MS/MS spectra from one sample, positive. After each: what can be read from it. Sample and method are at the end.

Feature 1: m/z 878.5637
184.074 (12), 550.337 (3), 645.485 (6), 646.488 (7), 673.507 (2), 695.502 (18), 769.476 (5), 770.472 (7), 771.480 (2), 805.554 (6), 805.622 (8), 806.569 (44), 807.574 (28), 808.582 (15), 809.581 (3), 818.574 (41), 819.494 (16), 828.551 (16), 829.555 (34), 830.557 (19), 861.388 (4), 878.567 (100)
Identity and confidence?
Tentatively the lipid PC 42:9 (C50H82NO8P, [M+Na]+). This ion alone may not settle the call. Retention time: 6.1 min.
Assigned peaks: 819.494: C47H73NaO8P+ (loss of C3H9N); 878.567: precursor

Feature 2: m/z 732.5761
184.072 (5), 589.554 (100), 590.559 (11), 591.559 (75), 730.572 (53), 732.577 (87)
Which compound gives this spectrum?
Tentatively the lipid PE O-36:2 (C41H80NO7P, [M+H]+). What was isolated is the M+2 isotope of that ion. Retention time: 7.5 min.

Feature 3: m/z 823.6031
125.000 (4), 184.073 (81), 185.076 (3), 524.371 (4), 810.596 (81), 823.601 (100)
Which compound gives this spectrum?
Ion formula probably C47H85NO8P+. Retention time: 6.9 min.

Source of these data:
Species: Mus musculus
Time: 10 months
Treatment: maternal Mediterranean high-fat diet, no BPA
Material: plasma
Study: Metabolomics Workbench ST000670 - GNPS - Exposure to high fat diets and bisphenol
Tags: Metabolomics Workbench, ST000670, MS analysis
